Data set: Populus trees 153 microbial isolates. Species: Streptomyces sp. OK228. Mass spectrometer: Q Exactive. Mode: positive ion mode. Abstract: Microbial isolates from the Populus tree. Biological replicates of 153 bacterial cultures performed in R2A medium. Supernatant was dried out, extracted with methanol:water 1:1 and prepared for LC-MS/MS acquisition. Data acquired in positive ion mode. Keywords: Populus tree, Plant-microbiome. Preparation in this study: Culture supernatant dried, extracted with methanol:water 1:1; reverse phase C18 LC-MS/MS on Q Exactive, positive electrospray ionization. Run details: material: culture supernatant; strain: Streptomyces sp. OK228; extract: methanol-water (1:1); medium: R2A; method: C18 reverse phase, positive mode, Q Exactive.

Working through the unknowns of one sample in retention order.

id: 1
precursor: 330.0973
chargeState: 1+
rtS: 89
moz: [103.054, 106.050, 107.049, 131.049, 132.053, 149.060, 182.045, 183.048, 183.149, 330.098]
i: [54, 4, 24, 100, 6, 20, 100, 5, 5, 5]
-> Tentative composition C17H16NO6+.
Assigned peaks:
  330.098 = precursor
  182.045 = C8H8NO4+ loss of C9H8O2
  149.060 = C9H9O2+ loss of C8H7NO4
  131.049 = C9H7O+ loss of C8H9NO5
  107.049 = C7H7O+
  106.050 = C3H8NO3+
  103.054 = C8H7+

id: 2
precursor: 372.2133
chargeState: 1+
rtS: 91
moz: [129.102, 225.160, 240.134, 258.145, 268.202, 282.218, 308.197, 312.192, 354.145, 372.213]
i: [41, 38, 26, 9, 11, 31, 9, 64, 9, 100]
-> C17H30N3O6+; most likely C17H29N3O6 as [M+H]+. No structure assigned.
Assigned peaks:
  372.213 = precursor
  312.192 = C15H26N3O4+ loss of C2H4O2
  308.197 = C16H26N3O3+ loss of CH2O2 + H2O
  282.218 = C15H28N3O2+ loss of C2H2O4
  268.202 = C14H26N3O2+ loss of C3H4O4
  258.145 = C11H20N3O4+ loss of C6H10O2
  240.134 = C11H18N3O3+ loss of C6H12O3
  225.160 = C12H21N2O2+ loss of C5H9NO4
  129.102 = C6H13N2O+

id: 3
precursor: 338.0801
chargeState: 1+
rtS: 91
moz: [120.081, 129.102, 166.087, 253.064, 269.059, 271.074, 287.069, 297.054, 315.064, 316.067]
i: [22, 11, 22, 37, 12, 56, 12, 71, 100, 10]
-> Low-mass fragments fit 129.102 C6H13N2O+, 120.081 C8H10N+. Formula: undetermined. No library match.

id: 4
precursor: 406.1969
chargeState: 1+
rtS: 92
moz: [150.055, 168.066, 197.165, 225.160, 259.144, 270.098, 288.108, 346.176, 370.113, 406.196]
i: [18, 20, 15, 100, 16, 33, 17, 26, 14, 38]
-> Tentative composition C20H28N3O6+. Another ion of the same compound would help confirm this.
Assigned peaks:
  406.196 = precursor
  346.176 = C18H24N3O4+ loss of C2H4O2
  270.098 = C12H16NO6+ loss of C8H12N2
  259.144 = C15H19N2O2+ loss of C5H9NO4
  225.160 = C12H21N2O2+ loss of C8H7NO4
  197.165 = C11H21N2O+
  168.066 = C8H10NO3+
  150.055 = C8H8NO2+

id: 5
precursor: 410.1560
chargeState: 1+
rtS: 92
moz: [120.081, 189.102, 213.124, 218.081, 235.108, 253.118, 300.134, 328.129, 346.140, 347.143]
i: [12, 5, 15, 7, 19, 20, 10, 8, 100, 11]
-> Tentatively Asp-Phe-Glu, NC(CC(=O)O)C(=O)NC(Cc1ccccc1)C(=O)NC(CCC(=O)O)C(=O)O or a related isomer (C18H23N3O8, [M+H]+).
Assigned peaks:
  346.140 = C17H20N3O5+ loss of CH2O2 + H2O
  328.129 = C17H18N3O4+ loss of CH6O4
  300.134 = C16H18N3O3+ loss of C2H6O5
  253.118 = C12H17N2O4+ loss of C6H7NO4
  235.108 = C12H15N2O3+ loss of C6H9NO5
  218.081 = C12H12NO3+ loss of C6H12N2O5
  213.124 = C10H17N2O3+ loss of C8H7NO5
  189.102 = C11H13N2O+
  120.081 = C8H10N+

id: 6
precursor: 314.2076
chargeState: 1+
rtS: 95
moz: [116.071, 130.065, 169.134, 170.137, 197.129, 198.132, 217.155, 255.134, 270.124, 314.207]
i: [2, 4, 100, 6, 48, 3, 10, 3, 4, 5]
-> [M+H]+ of C15H27N3O4; probably Pro-Val-Val, CC(C)C(NC(=O)C(NC(=O)C1CCCN1)C(C)C)C(=O)O or a near isomer. Class: Polypeptides.
Assigned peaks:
  314.207 = precursor
  217.155 = C10H21N2O3+ loss of C5H7NO
  197.129 = C10H17N2O2+ loss of C5H11NO2
  169.134 = C9H17N2O+ loss of C6H11NO3
Structure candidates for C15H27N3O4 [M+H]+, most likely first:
  Pro-Val-Val, CC(C)C(NC(=O)C(NC(=O)C1CCCN1)C(C)C)C(=O)O 79%
  not listed 21%

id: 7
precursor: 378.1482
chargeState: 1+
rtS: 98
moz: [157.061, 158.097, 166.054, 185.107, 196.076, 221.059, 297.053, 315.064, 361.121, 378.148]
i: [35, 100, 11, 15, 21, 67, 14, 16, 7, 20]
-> C18H24N3O4S+; most likely C18H23N3O4S as [M+H]+. No structure assigned.
Assigned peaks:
  378.148 = precursor
  361.121 = C18H21N2O4S+ loss of NH3
  185.107 = C12H13N2+ loss of C6H11NO4S
  166.054 = C5H12NO3S+
  158.097 = C11H12N+
  157.061 = C6H9N2O3+
Structure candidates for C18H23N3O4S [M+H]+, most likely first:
  CC1NC(C(=O)NC(CC[S+](C)[O-])C(=O)O)Cc2c1[nH]c1ccccc21 (in silico) 10%
  not listed 90%

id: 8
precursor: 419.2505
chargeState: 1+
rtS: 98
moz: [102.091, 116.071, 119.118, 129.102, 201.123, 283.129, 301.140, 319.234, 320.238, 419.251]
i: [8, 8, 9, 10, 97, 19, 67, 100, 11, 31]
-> Tentatively bisucaberin B, NCCCCCN(O)C(=O)CCC(=O)NCCCCCN(O)C(=O)CCC(=O)O (C18H34N4O7, [M+H]+).
Assigned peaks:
  419.251 = precursor
  319.234 = C14H31N4O4+ loss of C4H4O3
  301.140 = C13H21N2O6+ loss of C5H14N2O
  201.123 = C9H17N2O3+
  129.102 = C6H13N2O+
  119.118 = C5H15N2O+
  116.071 = C5H10NO2+
  102.091 = C5H12NO+
Structure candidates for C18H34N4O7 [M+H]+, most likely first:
  bisucaberin B, NCCCCCN(O)C(=O)CCC(=O)NCCCCCN(O)C(=O)CCC(=O)O 58%
  not listed 42%

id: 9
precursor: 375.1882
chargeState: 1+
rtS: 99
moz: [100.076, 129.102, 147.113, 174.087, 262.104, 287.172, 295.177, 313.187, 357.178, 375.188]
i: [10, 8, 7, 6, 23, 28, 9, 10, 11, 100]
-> Tentative composition C15H27N4O7+.
Assigned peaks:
  375.188 = precursor
  357.178 = C15H25N4O6+ loss of H2O
  313.187 = C14H25N4O4+ loss of CH2O3
  287.172 = C12H23N4O4+ loss of C3H4O3
  262.104 = C9H16N3O6+ loss of C6H11NO
  174.087 = C6H12N3O3+
  147.113 = C6H15N2O2+
  129.102 = C6H13N2O+
  100.076 = C5H10NO+

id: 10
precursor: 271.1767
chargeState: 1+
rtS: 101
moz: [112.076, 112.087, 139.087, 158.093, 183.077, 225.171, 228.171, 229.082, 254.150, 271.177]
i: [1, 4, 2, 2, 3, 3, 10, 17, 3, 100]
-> Losses from the precursor: NH3 to 254.150, HNCO to 228.171, CH2O2 to 225.171. Low-mass fragments fit 158.093 C6H12N3O2+, 139.087 C7H11N2O+, 112.087 C5H10N3+, 112.076 C6H10NO+. Formula: undetermined. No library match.

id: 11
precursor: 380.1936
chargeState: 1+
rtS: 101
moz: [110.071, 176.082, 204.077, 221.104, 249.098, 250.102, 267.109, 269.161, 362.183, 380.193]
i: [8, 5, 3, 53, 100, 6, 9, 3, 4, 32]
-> C17H26N5O5+; most likely C17H25N5O5 as [M+H]+. No structure assigned.
Assigned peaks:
  380.193 = precursor
  362.183 = C17H24N5O4+ loss of H2O
  267.109 = C11H15N4O4+ loss of C6H11NO
  249.098 = C11H13N4O3+ loss of C6H13NO2
  221.104 = C10H13N4O2+ loss of C7H13NO3
  176.082 = C9H10N3O+
  110.071 = C5H8N3+

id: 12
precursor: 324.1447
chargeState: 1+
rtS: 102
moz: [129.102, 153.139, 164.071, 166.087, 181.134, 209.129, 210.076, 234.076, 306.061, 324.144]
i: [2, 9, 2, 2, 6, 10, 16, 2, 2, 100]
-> Tentative composition C16H22NO6+. Another ion of the same compound would help confirm this.

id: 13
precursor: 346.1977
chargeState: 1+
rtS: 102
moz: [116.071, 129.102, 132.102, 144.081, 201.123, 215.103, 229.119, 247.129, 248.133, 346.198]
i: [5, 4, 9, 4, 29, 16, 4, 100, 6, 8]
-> Tentatively Ile-Asp-Val, CCC(C)C(N)C(=O)NC(CC(=O)O)C(=O)NC(C(=O)O)C(C)C or a related isomer (C15H27N3O6, [M+H]+).
Assigned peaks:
  346.198 = precursor
  247.129 = C10H19N2O5+ loss of C5H9NO
  215.103 = C9H15N2O4+ loss of C6H13NO2
  201.123 = C9H17N2O3+ loss of C6H11NO3
  132.102 = C6H14NO2+
  116.071 = C5H10NO2+

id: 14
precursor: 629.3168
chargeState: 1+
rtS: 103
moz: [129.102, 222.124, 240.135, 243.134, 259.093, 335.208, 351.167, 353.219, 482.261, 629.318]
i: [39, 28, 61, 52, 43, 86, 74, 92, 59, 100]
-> C27H45N6O11+; most likely C27H44N6O11 as [M+H]+. No structure assigned.
Assigned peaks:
  629.318 = precursor
  240.135 = C11H18N3O3+
  222.124 = C11H16N3O2+
  129.102 = C6H13N2O+

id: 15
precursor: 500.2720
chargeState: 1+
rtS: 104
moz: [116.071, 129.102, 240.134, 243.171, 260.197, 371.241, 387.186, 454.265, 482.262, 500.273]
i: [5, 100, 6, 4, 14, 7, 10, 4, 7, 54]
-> Tentative composition C22H38N5O8+.
Assigned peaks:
  500.273 = precursor
  482.262 = C22H36N5O7+ loss of H2O
  387.186 = C16H27N4O7+ loss of C6H11NO
  260.197 = C12H26N3O3+
  243.171 = C12H23N2O3+
  240.134 = C11H18N3O3+
  129.102 = C6H13N2O+
  116.071 = C5H10NO2+

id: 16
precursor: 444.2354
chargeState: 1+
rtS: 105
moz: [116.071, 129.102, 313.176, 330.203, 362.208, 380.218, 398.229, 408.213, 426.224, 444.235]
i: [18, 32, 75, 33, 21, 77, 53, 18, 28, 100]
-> C20H34N3O8+; most likely C20H33N3O8 as [M+H]+. No structure assigned.
Assigned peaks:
  444.235 = precursor
  426.224 = C20H32N3O7+ loss of H2O
  408.213 = C20H30N3O6+ loss of 2 H2O
  398.229 = C19H32N3O6+ loss of CH2O2
  380.218 = C19H30N3O5+ loss of CH2O2 + H2O
  362.208 = C19H28N3O4+ loss of CH6O4
  330.203 = C15H28N3O5+ loss of C5H6O3
  313.176 = C15H25N2O5+ loss of C5H9NO3
  129.102 = C6H13N2O+
  116.071 = C5H10NO2+

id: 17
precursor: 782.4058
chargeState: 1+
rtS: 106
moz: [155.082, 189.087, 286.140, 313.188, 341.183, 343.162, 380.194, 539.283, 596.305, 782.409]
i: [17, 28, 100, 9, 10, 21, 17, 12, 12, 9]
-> Low-mass fragments fit 155.082 C7H11N2O2+. Formula: undetermined. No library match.

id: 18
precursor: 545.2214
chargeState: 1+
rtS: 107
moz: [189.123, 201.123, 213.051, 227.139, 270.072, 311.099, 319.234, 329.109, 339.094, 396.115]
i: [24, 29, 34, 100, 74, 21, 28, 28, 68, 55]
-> C21H33N6O11+; most likely C21H32N6O11 as [M+H]+. No structure assigned.
Assigned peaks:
  396.115 = C15H18N5O8+ loss of C6H15NO3
  270.072 = C10H12N3O6+
  227.139 = C11H19N2O3+
  213.051 = C8H9N2O5+
  201.123 = C9H17N2O3+
  189.123 = C8H17N2O3+

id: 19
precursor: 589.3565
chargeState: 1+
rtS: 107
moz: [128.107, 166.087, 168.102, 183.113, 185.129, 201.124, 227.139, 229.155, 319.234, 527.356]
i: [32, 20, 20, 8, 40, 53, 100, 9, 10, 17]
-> Tentative composition C26H49N6O9+.
Assigned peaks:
  527.356 = C25H47N6O6+ loss of CH2O3
  319.234 = C14H31N4O4+
  229.155 = C11H21N2O3+
  227.139 = C11H19N2O3+
  201.124 = C9H17N2O3+
  185.129 = C9H17N2O2+
  183.113 = C9H15N2O2+
  168.102 = C9H14NO2+
  166.087 = C9H12NO2+
  128.107 = C7H14NO+

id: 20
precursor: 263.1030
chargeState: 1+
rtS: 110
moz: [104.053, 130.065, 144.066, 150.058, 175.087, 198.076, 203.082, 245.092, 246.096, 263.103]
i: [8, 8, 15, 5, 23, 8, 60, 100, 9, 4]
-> Tentatively O=C(O)CC1NC(=O)C(Cc2ccccc2)NC1=O or a related isomer (C13H14N2O4, [M+H]+).
Assigned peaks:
  263.103 = precursor
  245.092 = C13H13N2O3+ loss of H2O
  203.082 = C11H11N2O2+ loss of C2H4O2
  198.076 = C9H12NO4+ loss of C4H3N
  175.087 = C10H11N2O+ loss of C3H4O3
  144.066 = C6H10NO3+ loss of C7H5NO
  130.065 = C9H8N+ loss of C4H7NO4
Structure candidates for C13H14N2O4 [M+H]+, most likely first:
  O=C(O)CC1NC(=O)C(Cc2ccccc2)NC1=O 64%
  not listed 36%

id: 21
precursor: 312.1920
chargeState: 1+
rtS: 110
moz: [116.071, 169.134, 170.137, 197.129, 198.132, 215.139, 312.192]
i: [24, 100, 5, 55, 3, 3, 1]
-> Tentatively Pro-Val-Pro, CC(C)C(NC(=O)C1CCCN1)C(=O)N1CCCC1C(=O)O or a related isomer (C15H25N3O4, [M+H]+). Class: Carboxylic acids and derivatives.
Assigned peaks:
  312.192 = precursor
  197.129 = C10H17N2O2+ loss of C5H9NO2
  169.134 = C9H17N2O+ loss of C6H9NO3
  116.071 = C5H10NO2+ loss of C10H16N2O2
Structure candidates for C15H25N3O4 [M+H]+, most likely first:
  Pro-Val-Pro, CC(C)C(NC(=O)C1CCCN1)C(=O)N1CCCC1C(=O)O 30%
  Val-pro-pro, CC(C)C(N)C(=O)N1CCCC1C(=O)N1CCCC1C(=O)O 11%
  not listed 59%

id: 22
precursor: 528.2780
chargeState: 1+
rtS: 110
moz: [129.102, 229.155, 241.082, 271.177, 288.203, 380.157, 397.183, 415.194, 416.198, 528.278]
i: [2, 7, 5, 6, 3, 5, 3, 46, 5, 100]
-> C22H38N7O8+; most likely C22H37N7O8 as [M+H]+. No structure assigned.
Assigned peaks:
  528.278 = precursor
  415.194 = C16H27N6O7+ loss of C6H11NO
  397.183 = C16H25N6O6+ loss of C6H13NO2
  380.157 = C16H22N5O6+ loss of C6H16N2O2
  288.203 = C12H26N5O3+
  271.177 = C12H23N4O3+
  241.082 = C10H13N2O5+
  229.155 = C11H21N2O3+
  129.102 = C6H13N2O+

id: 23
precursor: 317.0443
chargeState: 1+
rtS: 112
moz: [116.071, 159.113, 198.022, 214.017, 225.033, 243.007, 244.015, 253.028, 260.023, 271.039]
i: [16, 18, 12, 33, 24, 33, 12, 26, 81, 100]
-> C11H13N2O7S+; most likely C11H12N2O7S as [M+H]+. No structure assigned.
Assigned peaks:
  271.039 = C10H11N2O5S+ loss of CH2O2
  260.023 = C9H10NO6S+ loss of C2H3NO
  253.028 = C10H9N2O4S+ loss of CH2O2 + H2O
  244.015 = C8H8N2O5S+•
  243.007 = C8H7N2O5S+ loss of C3H6O2
  225.033 = C9H9N2O3S+ loss of C2H4O4
  214.017 = C8H8NO4S+ loss of C3H5NO3
  198.022 = C8H8NO3S+ loss of C3H5NO4
  116.071 = C5H10NO2+

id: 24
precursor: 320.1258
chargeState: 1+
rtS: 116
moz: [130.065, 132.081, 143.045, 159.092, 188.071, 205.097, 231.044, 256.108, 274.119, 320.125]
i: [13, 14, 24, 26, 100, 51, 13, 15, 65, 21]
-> Tentatively aspartyltryptophan, NC(CC(=O)O)C(=O)NC(Cc1c[nH]c2ccccc12)C(=O)O or a related isomer (C15H17N3O5, [M+H]+). Class: Carboxylic acids and derivatives.
Assigned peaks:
  320.125 = precursor
  274.119 = C14H16N3O3+ loss of CH2O2
  256.108 = C14H14N3O2+ loss of CH2O2 + H2O
  205.097 = C11H13N2O2+ loss of C4H5NO3
  188.071 = C11H10NO2+ loss of C4H8N2O3
  159.092 = C10H11N2+ loss of C5H7NO5
  143.045 = C5H7N2O3+ loss of C10H11NO2
  132.081 = C9H10N+ loss of C6H8N2O5
  130.065 = C9H8N+ loss of C6H10N2O5
Structure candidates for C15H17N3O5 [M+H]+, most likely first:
  aspartyltryptophan, NC(CC(=O)O)C(=O)NC(Cc1c[nH]c2ccccc12)C(=O)O 53%
  NC(CC(=O)NC(Cc1c[nH]c2ccccc12)C(=O)O)C(=O)O 4%
  not listed 43%

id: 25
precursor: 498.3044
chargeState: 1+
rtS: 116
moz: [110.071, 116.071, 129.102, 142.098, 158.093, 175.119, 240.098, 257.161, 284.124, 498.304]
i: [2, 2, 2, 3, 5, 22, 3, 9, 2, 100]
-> Low-mass fragments fit 158.093 C6H12N3O2+, 142.098 C6H12N3O+, 129.102 C6H13N2O+, 116.071 C5H10NO2+, 110.071 C5H8N3+. Ranked ion formulas (unconfirmed): C25H41N5NaO4+ 0.09. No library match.

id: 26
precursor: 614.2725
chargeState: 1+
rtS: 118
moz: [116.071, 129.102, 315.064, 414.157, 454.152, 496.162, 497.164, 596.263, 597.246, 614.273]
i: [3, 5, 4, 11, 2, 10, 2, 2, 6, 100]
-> Losses from the precursor: NH3 to 597.246, H2O to 596.263. Low-mass fragments fit 129.102 C6H13N2O+, 116.071 C5H10NO2+. Ranked ion formulas (unconfirmed): C30H35F3N7O4+ 0.45; C29H37FN7O7+ 0.45; C32H36N7O6+ 0.11. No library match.

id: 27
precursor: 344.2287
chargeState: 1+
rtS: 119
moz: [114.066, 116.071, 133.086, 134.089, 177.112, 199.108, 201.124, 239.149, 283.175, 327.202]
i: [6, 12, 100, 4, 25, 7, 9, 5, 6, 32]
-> Likely heptaethylene glycol, OCCOCCOCCOCCOCCOCCOCCO (C14H30O8, [M+NH4]+). Class: Organooxygen compounds.
Assigned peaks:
  327.202 = C14H31O8+ loss of NH3
  283.175 = C12H27O7+ loss of C2H7NO
  239.149 = C10H23O6+ loss of C4H11NO2
  177.112 = C8H17O4+ loss of C6H17NO4
  133.086 = C6H13O3+
Structure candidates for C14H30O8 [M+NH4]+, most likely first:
  heptaethylene glycol, OCCOCCOCCOCCOCCOCCOCCO 80%
  not listed 20%

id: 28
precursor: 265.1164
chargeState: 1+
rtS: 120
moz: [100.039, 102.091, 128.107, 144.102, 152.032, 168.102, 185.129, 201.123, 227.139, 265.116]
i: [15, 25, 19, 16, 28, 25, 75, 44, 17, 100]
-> Tentative composition C11H18N2NaO4+. A better scan would help confirm this.
Assigned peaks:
  265.116 = precursor
  201.123 = C9H17N2O3+ loss of C2HNaO
  185.129 = C9H17N2O2+ loss of C2HNaO2
  168.102 = C9H14NO2+ loss of C2H4NNaO2
  152.032 = C5H7NNaO3+ loss of C6H11NO
  144.102 = C7H14NO2+ loss of C4H4NNaO2
  128.107 = C7H14NO+ loss of C4H4NNaO3
  102.091 = C5H12NO+ loss of C6H6NNaO3
  100.039 = C4H6NO2+ loss of C7H12NNaO2

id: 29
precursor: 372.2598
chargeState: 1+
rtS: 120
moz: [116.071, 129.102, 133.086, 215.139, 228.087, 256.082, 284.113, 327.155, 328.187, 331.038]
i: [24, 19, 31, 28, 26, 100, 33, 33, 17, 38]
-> Low-mass fragments fit 133.086 C6H13O3+, 129.102 C6H13N2O+, 116.071 C5H10NO2+. Formula: undetermined. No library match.

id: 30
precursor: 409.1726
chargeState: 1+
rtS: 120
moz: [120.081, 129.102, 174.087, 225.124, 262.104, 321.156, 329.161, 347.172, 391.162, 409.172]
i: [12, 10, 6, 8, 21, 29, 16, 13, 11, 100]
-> Tentative composition C18H25N4O7+. A better scan would help confirm this.
Assigned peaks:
  409.172 = precursor
  391.162 = C18H23N4O6+ loss of H2O
  347.172 = C17H23N4O4+ loss of CH2O3
  321.156 = C15H21N4O4+ loss of C3H4O3
  262.104 = C9H16N3O6+ loss of C9H9NO
  225.124 = C11H17N2O3+ loss of C7H8N2O4
  174.087 = C6H12N3O3+
  129.102 = C6H13N2O+
  120.081 = C8H10N+

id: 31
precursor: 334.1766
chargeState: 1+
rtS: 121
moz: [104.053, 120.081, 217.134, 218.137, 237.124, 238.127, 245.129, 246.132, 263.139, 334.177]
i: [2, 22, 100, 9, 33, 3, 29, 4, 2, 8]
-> Tentatively Pro-Phe-Ala, CC(NC(=O)C(Cc1ccccc1)NC(=O)C1CCCN1)C(=O)O or a related isomer (C17H23N3O4, [M+H]+).
Assigned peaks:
  334.177 = precursor
  245.129 = C14H17N2O2+ loss of C3H7NO2
  237.124 = C12H17N2O3+ loss of C5H7NO
  217.134 = C13H17N2O+ loss of C4H7NO3
  120.081 = C8H10N+
Structure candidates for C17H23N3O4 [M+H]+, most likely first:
  Pro-Phe-Ala, CC(NC(=O)C(Cc1ccccc1)NC(=O)C1CCCN1)C(=O)O 39%
  not listed 61%

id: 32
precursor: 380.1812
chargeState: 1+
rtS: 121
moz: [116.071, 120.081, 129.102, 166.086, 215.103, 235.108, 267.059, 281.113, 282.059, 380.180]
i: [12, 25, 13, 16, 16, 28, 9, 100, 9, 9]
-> Tentatively Val-Asp-Phe, CC(C)C(N)C(=O)NC(CC(=O)O)C(=O)NC(Cc1ccccc1)C(=O)O or a related isomer (C18H25N3O6, [M+H]+).
Assigned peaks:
  380.180 = precursor
  281.113 = C13H17N2O5+ loss of C5H9NO
  235.108 = C12H15N2O3+ loss of C6H11NO3
  215.103 = C9H15N2O4+ loss of C9H11NO2
  166.086 = C9H12NO2+
  129.102 = C6H13N2O+
  120.081 = C8H10N+
  116.071 = C5H10NO2+
Structure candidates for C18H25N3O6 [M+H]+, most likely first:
  Val-Asp-Phe, CC(C)C(N)C(=O)NC(CC(=O)O)C(=O)NC(Cc1ccccc1)C(=O)O 36%
  not listed 64%

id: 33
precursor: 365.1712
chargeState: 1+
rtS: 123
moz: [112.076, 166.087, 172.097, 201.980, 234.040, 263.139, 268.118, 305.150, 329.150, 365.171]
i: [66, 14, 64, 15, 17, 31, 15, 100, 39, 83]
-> Tentative composition C18H25N2O6+. A better scan would help confirm this.
Assigned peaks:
  365.171 = precursor
  329.150 = C18H21N2O4+ loss of 2 H2O
  305.150 = C16H21N2O4+ loss of C2H4O2
  268.118 = C13H18NO5+ loss of C5H7NO
  263.139 = C14H19N2O3+ loss of C4H6O3
  234.040 = C11H8NO5+ loss of C7H17NO
  172.097 = C8H14NO3+ loss of C10H11NO3
  166.087 = C9H12NO2+ loss of C9H13NO4
  112.076 = C6H10NO+

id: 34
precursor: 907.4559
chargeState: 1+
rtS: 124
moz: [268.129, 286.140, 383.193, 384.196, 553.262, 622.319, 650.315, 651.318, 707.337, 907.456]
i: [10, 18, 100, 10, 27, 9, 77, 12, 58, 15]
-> Formula: undetermined. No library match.
